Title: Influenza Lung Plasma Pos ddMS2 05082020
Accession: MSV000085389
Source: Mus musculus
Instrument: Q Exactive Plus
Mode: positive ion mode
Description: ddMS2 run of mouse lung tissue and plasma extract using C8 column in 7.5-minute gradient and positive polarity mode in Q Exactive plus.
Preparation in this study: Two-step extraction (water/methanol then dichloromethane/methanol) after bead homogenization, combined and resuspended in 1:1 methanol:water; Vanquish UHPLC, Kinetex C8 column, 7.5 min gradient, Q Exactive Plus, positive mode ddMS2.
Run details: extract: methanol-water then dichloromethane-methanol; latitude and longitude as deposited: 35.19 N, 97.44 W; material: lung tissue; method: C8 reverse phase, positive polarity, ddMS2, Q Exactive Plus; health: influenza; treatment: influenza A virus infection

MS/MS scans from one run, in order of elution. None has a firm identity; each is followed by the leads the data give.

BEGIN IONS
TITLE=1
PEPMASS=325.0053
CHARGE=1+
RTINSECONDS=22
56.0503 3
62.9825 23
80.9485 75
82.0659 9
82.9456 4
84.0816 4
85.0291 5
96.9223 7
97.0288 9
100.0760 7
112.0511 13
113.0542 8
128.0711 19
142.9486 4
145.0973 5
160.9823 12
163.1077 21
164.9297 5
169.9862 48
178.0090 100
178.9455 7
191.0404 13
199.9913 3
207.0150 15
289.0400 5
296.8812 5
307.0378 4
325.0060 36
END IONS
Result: Fragments with one fitting formula: 112.0511 C4H6N3O+, 100.0760 C5H10NO+, 97.0288 C5H5O2+, 82.0659 C5H8N+.

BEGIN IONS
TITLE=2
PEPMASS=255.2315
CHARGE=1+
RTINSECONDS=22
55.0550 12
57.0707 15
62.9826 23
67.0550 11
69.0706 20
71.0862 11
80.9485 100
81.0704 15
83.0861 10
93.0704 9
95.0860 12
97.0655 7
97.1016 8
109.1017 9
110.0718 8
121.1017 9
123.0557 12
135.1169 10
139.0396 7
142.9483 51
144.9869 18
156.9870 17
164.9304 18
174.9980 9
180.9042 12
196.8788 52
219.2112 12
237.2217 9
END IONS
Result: The ion is C16H31O2+. A better scan would help confirm this. Much of the strong signal is not assigned to this ion.

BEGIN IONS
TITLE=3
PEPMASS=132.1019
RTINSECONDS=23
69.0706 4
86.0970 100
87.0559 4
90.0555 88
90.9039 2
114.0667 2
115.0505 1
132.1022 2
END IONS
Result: [M+H]+ of C6H13NO2; a weak lead is Leucine, CC(C)CC(N)C(=O)O or something close to it. Class: Carboxylic acids and derivatives. (p = 0.55).
Peaks: 69.0706: C5H9+ (CH5NO2 lost) | 86.0970: C5H12N+ (CH2O2 lost) | 90.0555: C3H8NO2+ (C3H6 lost) | 132.1022: precursor
Ranked candidates for C6H13NO2 [M+H]+: Leucine, CC(C)CC(N)C(=O)O: 55% | Isoleucine, CCC(C)C(N)C(=O)O: 6% | something else: 39%

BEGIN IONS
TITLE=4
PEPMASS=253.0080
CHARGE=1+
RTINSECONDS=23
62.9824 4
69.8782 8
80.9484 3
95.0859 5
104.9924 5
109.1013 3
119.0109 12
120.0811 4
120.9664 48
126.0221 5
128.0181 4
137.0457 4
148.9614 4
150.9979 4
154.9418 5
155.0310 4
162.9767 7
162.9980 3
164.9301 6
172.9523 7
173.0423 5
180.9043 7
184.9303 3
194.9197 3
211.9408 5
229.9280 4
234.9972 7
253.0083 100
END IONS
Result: C5H11NaO8P+; most likely C5H11O8P as [M+Na]+. No structure assigned.

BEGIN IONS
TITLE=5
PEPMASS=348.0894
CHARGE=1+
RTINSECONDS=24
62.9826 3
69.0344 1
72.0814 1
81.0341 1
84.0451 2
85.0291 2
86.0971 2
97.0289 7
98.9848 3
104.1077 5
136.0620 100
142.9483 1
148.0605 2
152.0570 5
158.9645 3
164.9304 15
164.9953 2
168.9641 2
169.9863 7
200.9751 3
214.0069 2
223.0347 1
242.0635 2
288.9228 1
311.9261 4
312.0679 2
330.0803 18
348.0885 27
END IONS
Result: The ion is C11H19NNaO10+. Much of the strong signal is not assigned to this ion.

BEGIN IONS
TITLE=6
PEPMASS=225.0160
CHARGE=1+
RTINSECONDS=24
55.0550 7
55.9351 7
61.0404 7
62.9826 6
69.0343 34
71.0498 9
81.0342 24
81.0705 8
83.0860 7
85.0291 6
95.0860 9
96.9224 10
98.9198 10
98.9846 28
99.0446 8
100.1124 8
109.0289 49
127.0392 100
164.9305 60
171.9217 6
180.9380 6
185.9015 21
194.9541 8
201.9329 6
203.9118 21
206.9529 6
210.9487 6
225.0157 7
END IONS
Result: Tentative composition C6H10O7P+. (p = 0.73).
Peaks: 55.0550: C4H7+ (C2H3O7P lost) | 69.0343: C4H5O+ (C2H5O6P lost) | 71.0498: C4H7O+ (C2H3O6P lost) | 81.0342: C5H5O+ (CH5O6P lost) | 85.0291: C4H5O2+ (C2H5O5P lost) | 98.9846: H4O4P+ (C6H6O3 lost) | 99.0446: C5H7O2+ (CH3O5P lost) | 109.0289: C6H5O2+ (H5O5P lost) | 127.0392: C6H7O3+ (H3PO4 lost) | 225.0157: precursor

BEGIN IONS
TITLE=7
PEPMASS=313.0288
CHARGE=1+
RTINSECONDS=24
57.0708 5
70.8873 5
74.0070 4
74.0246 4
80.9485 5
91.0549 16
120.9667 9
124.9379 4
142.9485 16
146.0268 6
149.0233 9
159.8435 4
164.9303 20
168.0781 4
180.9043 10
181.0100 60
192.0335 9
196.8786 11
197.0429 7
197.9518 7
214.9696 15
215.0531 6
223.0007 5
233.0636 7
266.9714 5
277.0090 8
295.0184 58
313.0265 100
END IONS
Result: Precursor loses 2 H2O to 277.0090, HPO3 to 233.0636, H3PO4 to 215.0531. Fragments with one fitting formula: 91.0549 C7H7+, 74.0246 C2H4NO2+, 57.0708 C4H9+. Commonly read as 91.0549 (benzyl or tropylium), though other structures fit.

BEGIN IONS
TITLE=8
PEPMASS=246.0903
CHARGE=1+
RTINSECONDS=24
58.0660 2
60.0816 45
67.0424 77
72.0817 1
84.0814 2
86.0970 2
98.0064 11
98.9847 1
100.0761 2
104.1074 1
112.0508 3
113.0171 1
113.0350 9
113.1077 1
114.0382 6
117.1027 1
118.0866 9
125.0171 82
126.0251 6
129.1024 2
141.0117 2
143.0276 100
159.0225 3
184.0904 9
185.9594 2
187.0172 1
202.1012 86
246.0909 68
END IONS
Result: [M]+ of C9H16N3O3S; a weak lead is C[N+](C)(C)C(Cc1cnc(SO)[nH]1)C(=O)O or something close to it. Class: Carboxylic acids and derivatives. (p = 0.51).
Peaks: 60.0816: C3H10N+ (C6H6N2O3S lost) | 98.0064: C4H4NS+ (C5H12N2O3 lost) | 113.0350: C4H5N2O2+ (C5H11NOS lost) | 114.0382: C5H8NS+ (C4H8N2O3 lost) | 118.0866: C5H12NO2+ (C4H4N2OS lost) | 125.0171: C5H5N2S+ (C4H11NO3 lost) | 143.0276: C5H7N2OS+ (C4H9NO2 lost) | 184.0904: C8H14N3S+ (CH2O3 lost) | 202.1012: C8H16N3OS+ (CO2 lost) | 246.0909: precursor
Ranked candidates: C[N+](C)(C)C(C(=O)[O-])C(O)c1c[nH]c(=S)[nH]1 as [M+H]+: 27% | C[N+](C)(C)C(Cc1cnc(SO)[nH]1)C(=O)O as [M]+: 21% | something else: 52%

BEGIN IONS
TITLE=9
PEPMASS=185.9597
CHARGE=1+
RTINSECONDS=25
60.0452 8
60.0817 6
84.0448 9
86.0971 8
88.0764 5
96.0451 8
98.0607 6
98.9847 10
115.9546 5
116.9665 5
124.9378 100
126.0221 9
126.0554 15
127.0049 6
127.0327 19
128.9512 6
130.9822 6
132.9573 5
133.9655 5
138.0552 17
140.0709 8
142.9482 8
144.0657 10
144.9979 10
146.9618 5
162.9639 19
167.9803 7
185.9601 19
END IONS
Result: Unassigned.

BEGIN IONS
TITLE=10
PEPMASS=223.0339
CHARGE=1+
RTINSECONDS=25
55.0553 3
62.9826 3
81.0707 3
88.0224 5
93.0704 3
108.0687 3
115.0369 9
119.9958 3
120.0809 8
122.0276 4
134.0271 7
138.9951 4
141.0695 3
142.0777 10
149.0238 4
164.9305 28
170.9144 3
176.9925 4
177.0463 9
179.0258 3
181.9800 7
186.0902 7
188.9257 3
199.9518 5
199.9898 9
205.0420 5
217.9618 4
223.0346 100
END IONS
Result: Precursor loses C2H6O to 176.9925.

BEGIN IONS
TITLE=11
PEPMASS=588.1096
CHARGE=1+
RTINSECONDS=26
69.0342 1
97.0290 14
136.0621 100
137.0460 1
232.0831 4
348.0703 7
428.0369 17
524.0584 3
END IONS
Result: Likely CCOC1OC(COP(=O)(O)OP(=O)(O)OCC2OC(n3cnc4c(N)ncnc43)C(O)C2O)C(O)C1O or a close isomer (C17H27N5O14P2, [M+H]+). Class: Purine nucleotides. (p = 0.70).
Peaks: 97.0290: C5H5O2+ | 136.0621: C5H6N5+
Ranked candidates for C17H27N5O14P2 [M+H]+: CCOC1OC(COP(=O)(O)OP(=O)(O)OCC2OC(n3cnc4c(N)ncnc43)C(O)C2O)C(O)C1O: 70% | something else: 30%

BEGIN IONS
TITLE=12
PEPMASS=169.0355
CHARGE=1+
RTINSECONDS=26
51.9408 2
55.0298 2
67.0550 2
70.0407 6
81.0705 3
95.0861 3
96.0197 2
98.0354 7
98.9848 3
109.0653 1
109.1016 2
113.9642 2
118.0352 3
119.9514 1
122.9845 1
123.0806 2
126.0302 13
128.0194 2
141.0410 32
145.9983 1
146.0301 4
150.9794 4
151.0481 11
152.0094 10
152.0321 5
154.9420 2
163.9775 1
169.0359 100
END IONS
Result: Likely Uric acid, O=c1[nH]c(=O)c2[nH]c(O)nc2[nH]1 (C5H4N4O3, [M+H]+). Class: Imidazopyrimidines. (p = 0.86).
Peaks: 55.0298: C2H3N2+ (C3H2N2O3 lost) | 96.0197: C3H2N3O+ (C2H3NO2 lost) | 98.0354: C3H4N3O+ (C2HNO2 lost) | 126.0302: C4H4N3O2+ (HNCO lost) | 141.0410: C4H5N4O2+ (CO lost) | 169.0359: precursor
Ranked candidates for C5H4N4O3 [M+H]+: Uric acid, O=c1[nH]c(=O)c2[nH]c(O)nc2[nH]1: 86% | 2,4-dihydro-1H-pyrazolo[4,3-d]pyrimidine-3,5,7-trione, O=c1[nH]c(=O)c2[nH][nH]c(=O)c2[nH]1: 4% | something else: 10%

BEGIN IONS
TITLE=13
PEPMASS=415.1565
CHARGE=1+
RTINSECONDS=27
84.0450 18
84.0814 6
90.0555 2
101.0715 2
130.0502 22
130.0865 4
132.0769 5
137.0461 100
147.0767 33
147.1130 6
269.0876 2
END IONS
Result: Fragments with one fitting formula: 147.1130 C6H15N2O2+, 147.0767 C5H11N2O3+, 130.0502 C5H8NO3+, 84.0814 C5H10N+, 84.0450 C4H6NO+. Commonly read as 84.0450 (glutamate or glutamine fragment), though other structures fit. Ranked ion formulas (unconfirmed): C15H23N6O8+, score 0.43.

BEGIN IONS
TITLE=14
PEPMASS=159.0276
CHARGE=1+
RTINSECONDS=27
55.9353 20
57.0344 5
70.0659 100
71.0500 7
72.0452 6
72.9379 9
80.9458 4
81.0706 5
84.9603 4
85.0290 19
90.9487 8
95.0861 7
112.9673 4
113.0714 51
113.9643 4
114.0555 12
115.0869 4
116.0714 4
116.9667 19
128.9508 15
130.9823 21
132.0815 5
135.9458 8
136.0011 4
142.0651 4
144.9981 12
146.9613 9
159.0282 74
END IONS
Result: Likely inorganic or metal-containing ion. A better scan would help confirm this. (p = 0.78)

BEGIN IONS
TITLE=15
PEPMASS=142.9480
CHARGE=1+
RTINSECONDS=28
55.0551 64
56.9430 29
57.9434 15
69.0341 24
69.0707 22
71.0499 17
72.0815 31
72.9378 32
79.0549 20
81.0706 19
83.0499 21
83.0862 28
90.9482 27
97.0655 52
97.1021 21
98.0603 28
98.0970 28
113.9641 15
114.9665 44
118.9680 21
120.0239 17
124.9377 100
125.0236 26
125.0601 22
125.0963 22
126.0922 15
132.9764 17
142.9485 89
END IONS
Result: Precursor loses H2O to 124.9377.
